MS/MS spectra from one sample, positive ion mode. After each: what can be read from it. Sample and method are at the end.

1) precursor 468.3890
89.0604 (108), 133.0855 (165), 177.1111 (94), 195.1225 (21), 239.1496 (26), 283.1756 (774, C12H27O7+ (loss of C12H27N)), 451.3633 (313, C24H51O7+ (loss of NH3)), 468.3896 (999, C24H54NO7+ (precursor))
Best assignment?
Tentatively Hexaethylene glycol monododecyl ether, CCCCCCCCCCCCOCCOCCOCCOCCOCCOCCO or a related isomer (C24H50O7, [M+NH4]+). Likely class: Organooxygen compounds. Retention 103 s.
Possible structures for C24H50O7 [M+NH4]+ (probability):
  Hexaethylene glycol monododecyl ether, CCCCCCCCCCCCOCCOCCOCCOCCOCCOCCO 0.36
  CCCCCCCCCCC(C)OCCOCCOCCOCCOCCOCCO (in silico) 0.04
  CCCCCCCC(CCCC)OCCOCCOCCOCCOCCOCCO 0.03
  something else 0.57

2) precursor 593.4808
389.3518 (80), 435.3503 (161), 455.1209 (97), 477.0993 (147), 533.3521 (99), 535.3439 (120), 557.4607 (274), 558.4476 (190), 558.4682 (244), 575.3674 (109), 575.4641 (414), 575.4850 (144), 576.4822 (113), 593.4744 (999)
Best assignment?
Tentative composition C36H65O6+. A better scan would help confirm this. Retention 120 s.

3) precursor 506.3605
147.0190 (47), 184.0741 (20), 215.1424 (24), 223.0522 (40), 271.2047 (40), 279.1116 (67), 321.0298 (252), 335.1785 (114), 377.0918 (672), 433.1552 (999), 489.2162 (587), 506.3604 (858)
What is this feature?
Tentative composition C26H53NO6P+. Some main peaks are unassigned, so the spectrum may be mixed. Retention 119 s.

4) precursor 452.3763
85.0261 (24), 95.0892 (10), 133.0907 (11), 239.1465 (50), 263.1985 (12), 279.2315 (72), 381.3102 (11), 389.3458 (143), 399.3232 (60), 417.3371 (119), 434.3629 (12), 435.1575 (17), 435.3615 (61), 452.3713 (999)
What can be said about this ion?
Tentative composition C27H50NO4+. A better scan would help confirm this. Retention 106 s.

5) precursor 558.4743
189.1619 (58), 207.1743 (65, C14H23O+), 225.1835 (96, C14H25O2+), 245.2243 (94, C18H29+), 261.2047 (50, C14H29O4+), 263.2367 (160, C18H31O+), 281.2468 (999, C18H33O2+), 299.2575 (196, C18H35O3+), 317.2675 (522, C18H37O4+), 417.3053 (50), 505.4292 (177), 523.4371 (426, C32H59O5+ (loss of H2O + NH3)), 541.4424 (345, C32H61O6+ (loss of NH3)), 558.4691 (455, C32H64NO6+ (precursor))
Best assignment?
Tentative composition C32H64NO6+. Retention 114 s.

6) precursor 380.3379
89.0602 (171), 102.1274 (110), 133.0857 (157), 151.0972 (39), 177.1135 (61), 195.1221 (999, C8H19O5+ (loss of C12H27N)), 251.0454 (43), 363.3111 (745, C20H43O5+ (loss of NH3)), 380.3347 (527, C20H46NO5+ (precursor))
What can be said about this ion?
[M+NH4]+ of C20H42O5; probably 3,6,9,12-Tetraoxatetracosan-1-ol, CCCCCCCCCCCCOCCOCCOCCOCCO or a near isomer. Likely class: Organooxygen compounds. Retention 105 s.
Possible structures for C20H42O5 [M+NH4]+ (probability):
  3,6,9,12-Tetraoxatetracosan-1-ol, CCCCCCCCCCCCOCCOCCOCCOCCO 0.79
  2-[2-[2-[2-(3-methylundecoxy)ethoxy]ethoxy]ethoxy]ethanol, CCCCCCCCC(C)CCOCCOCCOCCOCCO 0.04
  something else 0.17

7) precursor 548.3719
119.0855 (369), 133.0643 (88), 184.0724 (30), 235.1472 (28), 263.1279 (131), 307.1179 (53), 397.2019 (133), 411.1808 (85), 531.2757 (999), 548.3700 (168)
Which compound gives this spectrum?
Composition C28H55NO7P+; not identified further. Some main peaks are unassigned, so the spectrum may be mixed. Retention 120 s.

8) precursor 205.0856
65.0427 (33), 93.0416 (44), 121.0297 (60), 149.0232 (999, C8H5O3+ from *C(=O)c1ccccc1C(=O)O), 175.1176 (27), 188.1261 (28)
Best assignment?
Likely Monobutyl phthalate, CCCCOC(=O)c1ccccc1C(=O)O (C12H14O4, [M+H-H2O]+). Likely class: Benzene and substituted derivatives. A better scan would help confirm this. Retention 116 s.
Possible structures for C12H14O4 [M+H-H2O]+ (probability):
  Monobutyl phthalate, CCCCOC(=O)c1ccccc1C(=O)O 0.73
  something else 0.27

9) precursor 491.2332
117.0095 (33), 147.0195 (35), 165.0305 (73, C5H10O4P+), 183.0408 (152), 229.0016 (347, C5H11O6P2+), 379.1069 (84, C15H25O7P2+ (loss of C8H16)), 435.1695 (999, C19H33O7P2+ (loss of C4H8)), 491.2322 (240, C23H41O7P2+ (precursor))
What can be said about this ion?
Tentative composition C23H41O7P2+. Likely class: Benzene and substituted derivatives. Retention 109 s.

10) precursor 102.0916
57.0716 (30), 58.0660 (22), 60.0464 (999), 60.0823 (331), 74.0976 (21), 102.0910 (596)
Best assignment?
Tentative composition C5H12NO+. Retention 116 s.

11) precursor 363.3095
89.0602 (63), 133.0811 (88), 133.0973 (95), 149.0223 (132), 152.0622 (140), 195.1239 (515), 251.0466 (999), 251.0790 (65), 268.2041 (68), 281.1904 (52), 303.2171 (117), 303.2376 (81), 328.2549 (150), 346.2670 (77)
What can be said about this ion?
Composition C20H43O5+; not identified further. A better scan would help confirm this. Retention 108 s.

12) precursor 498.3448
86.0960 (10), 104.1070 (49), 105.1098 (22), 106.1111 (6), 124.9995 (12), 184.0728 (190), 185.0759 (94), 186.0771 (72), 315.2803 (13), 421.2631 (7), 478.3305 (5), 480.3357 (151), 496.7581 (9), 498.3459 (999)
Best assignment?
Tentative composition C24H51NO7P+. What was isolated is the M+2 isotope of that ion. Retention 99 s.

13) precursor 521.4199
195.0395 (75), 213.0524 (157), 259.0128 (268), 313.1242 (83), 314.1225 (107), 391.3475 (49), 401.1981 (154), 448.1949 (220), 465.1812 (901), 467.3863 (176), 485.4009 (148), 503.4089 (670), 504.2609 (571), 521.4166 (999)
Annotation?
Tentative composition C32H57O5+. Retention 119 s.

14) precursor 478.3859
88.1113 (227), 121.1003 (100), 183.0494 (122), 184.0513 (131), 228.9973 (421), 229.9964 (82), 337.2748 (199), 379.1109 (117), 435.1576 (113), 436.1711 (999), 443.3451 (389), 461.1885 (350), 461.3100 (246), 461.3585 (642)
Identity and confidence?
Precursor loses NH3 to 461.3585. Fragments with one fitting formula: 121.1003 C9H13+, 88.1113 C5H14N+. No formula scored well. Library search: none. Retention 109 s.

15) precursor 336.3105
89.0602 (205), 107.0707 (22), 133.0865 (84), 151.0961 (999, C6H15O4+ (loss of C12H27N)), 169.1582 (27), 301.2038 (30), 319.2854 (487, C18H39O4+ (loss of NH3)), 336.3131 (416, C18H42NO4+ (precursor))
Identity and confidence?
Tentatively Triethylene Glycol Monododecyl Ether, CCCCCCCCCCCCOCCOCCOCCO or a related isomer (C18H38O4, [M+NH4]+). Likely class: Organooxygen compounds. Retention 110 s.
Possible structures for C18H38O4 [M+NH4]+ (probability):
  Triethylene Glycol Monododecyl Ether, CCCCCCCCCCCCOCCOCCOCCO 0.70
  2-[2-[2-(10-methylundecoxy)ethoxy]ethoxy]ethanol, CC(C)CCCCCCCCCOCCOCCOCCO 0.06
  2-[2-[2-(3-methylundecoxy)ethoxy]ethoxy]ethanol, CCCCCCCCC(C)CCOCCOCCOCCO 0.05
  2-[2-[2-(9-methylundecoxy)ethoxy]ethoxy]ethanol, CCC(C)CCCCCCCCOCCOCCOCCO 0.04
  2-[2-[2-(5-methylundecoxy)ethoxy]ethoxy]ethanol, CCCCCCC(C)CCCCOCCOCCOCCO 0.03
  something else 0.12

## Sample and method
Run type: pooled QC
Method: QTOF positive mode
Title: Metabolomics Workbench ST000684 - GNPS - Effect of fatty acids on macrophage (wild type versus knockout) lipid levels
